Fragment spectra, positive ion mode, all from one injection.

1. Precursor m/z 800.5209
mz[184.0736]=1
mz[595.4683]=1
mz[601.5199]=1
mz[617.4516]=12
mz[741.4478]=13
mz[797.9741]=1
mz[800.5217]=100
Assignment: A weak lead: PC 36:6, C44H76NO8P, [M+Na]+. Confidence 0.60. Retention time: 5.4 min.
Fragment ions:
m/z 601.5199 C39H69O4+
m/z 741.4478 C41H67NaO8P+
m/z 800.5217 precursor

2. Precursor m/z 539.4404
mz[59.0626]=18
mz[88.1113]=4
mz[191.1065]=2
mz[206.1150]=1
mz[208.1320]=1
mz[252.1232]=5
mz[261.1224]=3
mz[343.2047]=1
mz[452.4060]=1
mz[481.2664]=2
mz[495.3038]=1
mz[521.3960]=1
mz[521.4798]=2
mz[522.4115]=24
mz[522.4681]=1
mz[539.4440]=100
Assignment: Mass differences fit NH3 to 522.4115. Fragments with one fitting formula: 88.1113 C5H14N+. No formula scored well. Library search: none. Retention time: 5.5 min.

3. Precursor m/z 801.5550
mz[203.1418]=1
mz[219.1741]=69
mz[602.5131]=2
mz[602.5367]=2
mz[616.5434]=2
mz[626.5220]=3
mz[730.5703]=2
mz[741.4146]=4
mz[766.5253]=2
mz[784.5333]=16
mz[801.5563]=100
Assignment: [M+NH4]+ of C48H69N3O6; best candidate, uncertain: Irganox 3114, CC(C)(C)c1cc(Cn2c(=O)n(Cc3cc(C(C)(C)C)c(O)c(C(C)(C)C)c3)c(=O)n(Cc3cc(C(C)(C)C)c(O)c(C(C)(C)C)c3)c2=O)cc(C(C)(C)C)c1O. Confidence 0.63. Retention time: 5.7 min.
Possible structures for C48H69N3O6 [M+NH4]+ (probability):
Irganox 3114, CC(C)(C)c1cc(Cn2c(=O)n(Cc3cc(C(C)(C)C)c(O)c(C(C)(C)C)c3)c(=O)n(Cc3cc(C(C)(C)C)c(O)c(C(C)(C)C)c3)c2=O)cc(C(C)(C)C)c1O, p=0.63
something else, p=0.37
Fragment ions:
m/z 219.1741 C15H23O+
m/z 801.5563 precursor

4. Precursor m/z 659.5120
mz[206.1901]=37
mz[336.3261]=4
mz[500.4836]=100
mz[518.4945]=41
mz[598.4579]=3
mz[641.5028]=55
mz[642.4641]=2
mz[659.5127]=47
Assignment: A weak lead: PE-Cer 34:2;O2, C36H71N2O6P, [M+H]+. Confidence 0.69. Retention time: 5.8 min.
Fragment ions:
m/z 206.1901 C14H24N+
m/z 336.3261 C22H42NO+
m/z 500.4836 C34H62NO+
m/z 518.4945 C34H64NO2+
m/z 641.5028 C36H70N2O5P+
m/z 659.5127 precursor

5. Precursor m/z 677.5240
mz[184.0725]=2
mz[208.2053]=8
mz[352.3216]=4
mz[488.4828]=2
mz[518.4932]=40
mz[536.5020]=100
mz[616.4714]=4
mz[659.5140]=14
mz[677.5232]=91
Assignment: A weak lead: PE-Cer 34:1;O3, C36H73N2O7P, [M+H]+. Confidence 0.67. Retention time: 5.9 min.
Fragment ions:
m/z 208.2053 C14H26N+
m/z 352.3216 C22H42NO2+
m/z 518.4932 C34H64NO2+
m/z 536.5020 C34H66NO3+
m/z 659.5140 C36H72N2O6P+
m/z 677.5232 precursor

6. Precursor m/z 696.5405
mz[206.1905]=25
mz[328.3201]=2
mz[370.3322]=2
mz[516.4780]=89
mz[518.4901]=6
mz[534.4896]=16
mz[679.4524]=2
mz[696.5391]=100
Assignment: Composition C38H75NNaO8+; not identified further. Another ion of the same compound would help confirm this. Retention time: 5.9 min.

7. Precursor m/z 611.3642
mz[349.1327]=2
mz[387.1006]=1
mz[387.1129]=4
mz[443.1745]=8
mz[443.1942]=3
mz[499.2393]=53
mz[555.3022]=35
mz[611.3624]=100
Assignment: Ion formula probably C40H52O3P+. Class: Benzene and substituted derivatives. Confidence 0.66. Retention time: 5.9 min.
Possible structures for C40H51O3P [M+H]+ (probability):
CC(C)(C)c1ccc(OP(Oc2ccc(-c3ccccc3)cc2)Oc2ccc(C(C)(C)C)cc2C(C)(C)C)c(C(C)(C)C)c1 (in silico), p=0.10
something else, p=0.90
Fragment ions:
m/z 387.1129 C24H20O3P+
m/z 443.1745 C28H28O3P+
m/z 499.2393 C32H36O3P+
m/z 555.3022 C36H44O3P+
m/z 611.3624 precursor

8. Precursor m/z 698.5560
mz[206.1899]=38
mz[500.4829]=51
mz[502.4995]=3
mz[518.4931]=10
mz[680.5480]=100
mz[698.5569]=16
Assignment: A weak lead: HexCer 34:2;O2, C40H75NO8, [M+H]+. Confidence 0.66. Retention time: 6.0 min.
Fragment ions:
m/z 206.1899 C14H24N+
m/z 500.4829 C34H62NO+
m/z 518.4931 C34H64NO2+
m/z 680.5480 C40H74NO7+
m/z 698.5569 precursor

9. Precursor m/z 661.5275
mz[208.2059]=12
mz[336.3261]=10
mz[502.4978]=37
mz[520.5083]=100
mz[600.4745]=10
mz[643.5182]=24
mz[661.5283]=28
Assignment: A weak lead: PE-Cer 34:1;O2, C36H73N2O6P, [M+H]+. Confidence 0.56. Retention time: 6.1 min.
Fragment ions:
m/z 208.2059 C14H26N+
m/z 336.3261 C22H42NO+
m/z 502.4978 C34H64NO+
m/z 520.5083 C34H66NO2+
m/z 600.4745 C34H67NO5P+
m/z 643.5182 C36H72N2O5P+
m/z 661.5283 precursor

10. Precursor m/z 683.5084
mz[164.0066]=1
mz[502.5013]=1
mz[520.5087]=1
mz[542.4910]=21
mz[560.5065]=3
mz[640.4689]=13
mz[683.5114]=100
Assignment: A weak lead: PE-Cer 34:1;O2, C36H73N2O6P, [M+Na]+. Confidence 0.59. Retention time: 6.1 min.
Fragment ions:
m/z 542.4910 C34H65NNaO2+
m/z 640.4689 C34H68NNaO6P+
m/z 683.5114 precursor

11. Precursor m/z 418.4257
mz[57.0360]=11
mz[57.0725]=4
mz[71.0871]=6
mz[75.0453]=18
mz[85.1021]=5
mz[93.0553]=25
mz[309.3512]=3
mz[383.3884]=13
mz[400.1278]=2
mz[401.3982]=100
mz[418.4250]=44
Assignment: A weak lead: MG O-22:0, C25H52O3, [M+NH4]+. Confidence 0.68. Retention time: 6.1 min.
Fragment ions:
m/z 85.1021 C6H13+
m/z 93.0553 C3H9O3+
m/z 383.3884 C25H51O2+
m/z 401.3982 C25H53O3+
m/z 418.4250 precursor

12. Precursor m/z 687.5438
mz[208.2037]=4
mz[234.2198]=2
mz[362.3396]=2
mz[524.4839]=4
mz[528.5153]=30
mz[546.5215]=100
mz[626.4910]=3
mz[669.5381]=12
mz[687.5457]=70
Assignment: Likely the lipid PE-Cer 36:2;O2 (C38H75N2O6P, [M+H]+). Confidence 0.72. Retention time: 6.2 min.
Fragment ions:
m/z 528.5153 C36H66NO+
m/z 546.5215 C36H68NO2+
m/z 687.5457 precursor

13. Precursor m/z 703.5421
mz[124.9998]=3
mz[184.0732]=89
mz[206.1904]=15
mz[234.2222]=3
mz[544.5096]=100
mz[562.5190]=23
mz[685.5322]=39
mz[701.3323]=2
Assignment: Ion formula probably C38H76N2O7P+. Class: Organic phosphoric acids and derivatives. Confidence 0.84. Retention time: 6.2 min.
Fragment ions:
m/z 184.0732 C5H15NO4P+
m/z 206.1904 C14H24N+
m/z 544.5096 C36H66NO2+
m/z 562.5190 C36H68NO3+

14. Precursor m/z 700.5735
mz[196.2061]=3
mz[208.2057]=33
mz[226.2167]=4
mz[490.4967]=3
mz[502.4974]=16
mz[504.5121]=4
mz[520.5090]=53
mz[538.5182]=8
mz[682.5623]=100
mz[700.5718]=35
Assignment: Likely the lipid HexCer 34:1;O2 (C40H77NO8, [M+H]+). Confidence 0.82. Retention time: 6.3 min.
Fragment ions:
m/z 208.2057 C14H26N+
m/z 502.4974 C34H64NO+
m/z 520.5090 C34H66NO2+
m/z 538.5182 C34H68NO3+
m/z 682.5623 C40H76NO7+
m/z 700.5718 precursor

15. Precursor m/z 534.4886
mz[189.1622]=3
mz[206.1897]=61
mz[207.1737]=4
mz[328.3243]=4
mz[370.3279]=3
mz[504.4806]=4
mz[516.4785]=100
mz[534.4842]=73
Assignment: Likely the lipid Cer 34:3;O2 (C34H63NO3, [M+H]+). Confidence 0.70. Retention time: 6.3 min.
Fragment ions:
m/z 206.1897 C14H24N+
m/z 516.4785 C34H62NO2+
m/z 534.4842 precursor

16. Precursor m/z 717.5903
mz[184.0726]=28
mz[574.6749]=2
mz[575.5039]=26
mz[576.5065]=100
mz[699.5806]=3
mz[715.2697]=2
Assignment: Composition C40H82N2O6P+; not identified further. Retention time: 6.4 min.

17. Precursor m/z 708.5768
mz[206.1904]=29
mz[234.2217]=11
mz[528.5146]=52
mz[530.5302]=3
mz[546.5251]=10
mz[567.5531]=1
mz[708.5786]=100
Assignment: Likely the lipid HexCer 36:2;O2 (C42H79NO8, [M+H-H2O]+). Confidence 0.76. Retention time: 6.7 min.
Fragment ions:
m/z 206.1904 C14H24N+
m/z 234.2217 C16H28N+
m/z 528.5146 C36H66NO+
m/z 530.5302 C36H68NO+
m/z 546.5251 C36H68NO2+
m/z 708.5786 precursor

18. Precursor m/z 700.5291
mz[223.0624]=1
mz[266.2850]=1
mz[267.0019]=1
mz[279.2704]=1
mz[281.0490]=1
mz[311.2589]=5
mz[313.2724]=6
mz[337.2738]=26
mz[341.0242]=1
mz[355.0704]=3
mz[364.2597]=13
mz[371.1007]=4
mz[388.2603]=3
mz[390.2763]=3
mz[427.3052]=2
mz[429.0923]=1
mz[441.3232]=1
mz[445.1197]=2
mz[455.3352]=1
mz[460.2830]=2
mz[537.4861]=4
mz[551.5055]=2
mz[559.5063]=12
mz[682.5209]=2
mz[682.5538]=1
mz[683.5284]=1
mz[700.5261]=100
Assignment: A weak lead: PE O-34:3, C39H74NO7P, [M+H]+. Confidence 0.54. Retention time: 6.8 min.
Fragment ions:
m/z 311.2589 C19H35O3+
m/z 313.2724 C19H37O3+
m/z 337.2738 C21H37O3+
m/z 364.2597 C18H39NO4P+
m/z 388.2603 C20H39NO4P+
m/z 390.2763 C20H41NO4P+
m/z 460.2830 C23H43NO6P+
m/z 537.4861 C34H65O4+
m/z 559.5063 C37H67O3+
m/z 700.5261 precursor

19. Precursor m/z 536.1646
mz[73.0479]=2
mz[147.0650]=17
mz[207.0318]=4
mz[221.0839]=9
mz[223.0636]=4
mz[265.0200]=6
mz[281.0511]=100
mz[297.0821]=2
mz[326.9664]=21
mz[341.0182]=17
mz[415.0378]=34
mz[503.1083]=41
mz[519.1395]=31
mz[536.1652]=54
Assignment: Likely siloxane background ion. Confidence 0.95. Retention time: 6.8 min.

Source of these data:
Species: Aedes albopictus
This injection: treatment: long day photoperiod (16h light:8h dark), non-diapause; material: eggs; time: 11 days post-oviposition; method: QTOF positive mode
Data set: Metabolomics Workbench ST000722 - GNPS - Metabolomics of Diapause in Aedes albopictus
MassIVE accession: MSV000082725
